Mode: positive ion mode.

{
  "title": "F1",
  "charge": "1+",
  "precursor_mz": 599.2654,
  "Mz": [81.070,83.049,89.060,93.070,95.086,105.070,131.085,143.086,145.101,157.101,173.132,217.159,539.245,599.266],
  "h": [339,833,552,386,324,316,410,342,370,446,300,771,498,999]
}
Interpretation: Losses from the precursor: C2H4O2 to 539.245. Best ion formula, uncertain: C27H44NaO13+. Another ion of the same compound would help confirm this. Confidence 0.50. tR 4.9 min.

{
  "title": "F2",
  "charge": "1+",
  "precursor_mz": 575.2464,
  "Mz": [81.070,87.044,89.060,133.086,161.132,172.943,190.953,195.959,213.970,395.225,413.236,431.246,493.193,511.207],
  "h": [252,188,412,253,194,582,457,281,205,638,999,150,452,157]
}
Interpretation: By mass alone: 161.132 C12H17+, 89.060 C4H9O2+, 81.070 C6H9+. Often a marker: 89.060 (polyethylene glycol unit); isomers are possible. No confident formula. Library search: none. tR 4.9 min.

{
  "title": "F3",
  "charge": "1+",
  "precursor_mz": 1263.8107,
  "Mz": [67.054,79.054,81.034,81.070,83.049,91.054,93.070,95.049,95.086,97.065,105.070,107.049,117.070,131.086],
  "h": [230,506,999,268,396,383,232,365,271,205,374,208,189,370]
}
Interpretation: By mass alone: 83.049 C5H7O+, 81.034 C5H5O+, 79.054 C6H7+. No confident formula. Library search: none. tR 4.9 min.

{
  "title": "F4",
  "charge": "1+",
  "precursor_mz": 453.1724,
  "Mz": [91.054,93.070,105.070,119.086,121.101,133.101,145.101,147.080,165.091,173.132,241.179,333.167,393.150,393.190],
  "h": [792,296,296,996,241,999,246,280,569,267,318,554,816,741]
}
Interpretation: By mass alone: 119.086 C9H11+, 93.070 C7H9+, 91.054 C7H7+. Often a marker: 91.054 (benzyl or tropylium); isomers are possible. Tentative formulas, best first: C20H30NaO10+ (96% of fragment height). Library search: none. tR 4.9 min.

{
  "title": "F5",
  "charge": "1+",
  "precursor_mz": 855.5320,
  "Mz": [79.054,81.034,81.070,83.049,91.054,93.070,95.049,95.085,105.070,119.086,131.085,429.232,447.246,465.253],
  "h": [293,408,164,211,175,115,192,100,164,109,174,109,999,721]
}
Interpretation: By mass alone: 83.049 C5H7O+, 81.034 C5H5O+, 79.054 C6H7+. No confident formula. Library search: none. tR 4.9 min.

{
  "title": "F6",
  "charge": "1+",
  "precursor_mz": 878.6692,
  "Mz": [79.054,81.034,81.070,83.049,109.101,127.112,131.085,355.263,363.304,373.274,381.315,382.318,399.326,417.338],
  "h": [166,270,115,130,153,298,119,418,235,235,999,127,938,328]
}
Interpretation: By mass alone: 127.112 C8H15O+, 81.034 C5H5O+, 79.054 C6H7+. No confident formula. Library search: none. tR 4.9 min.

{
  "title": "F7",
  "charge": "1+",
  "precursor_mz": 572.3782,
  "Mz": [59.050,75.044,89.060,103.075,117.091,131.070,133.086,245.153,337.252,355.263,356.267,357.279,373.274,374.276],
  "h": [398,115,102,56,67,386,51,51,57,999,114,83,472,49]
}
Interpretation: Fragment formulas: 131.070 C6H11O3+, 59.050 C3H7O+. Likely formula C30H50O9 ([M+NH4]+, ion C30H54NO9+). Much of the strong signal is not assigned to this ion. tR 4.8 min.

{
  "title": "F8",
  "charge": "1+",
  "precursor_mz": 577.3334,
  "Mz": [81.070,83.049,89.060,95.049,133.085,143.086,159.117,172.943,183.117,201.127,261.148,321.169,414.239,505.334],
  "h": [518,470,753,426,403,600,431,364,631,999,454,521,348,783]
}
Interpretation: Likely formula C30H50O9 ([M+Na]+, ion C30H50NaO9+). Another ion of the same compound would help confirm this. Confidence 0.82. tR 4.8 min.

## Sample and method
Source: Homo sapiens
MS platform: Q Exactive
Study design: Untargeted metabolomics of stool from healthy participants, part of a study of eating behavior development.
Extract: ethanol-water (9:1)
Clinical group: healthy
Material: stool
Method: C18 RP-UHPLC, Q Exactive, positive mode
Data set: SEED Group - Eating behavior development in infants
Tags: Metabolomics
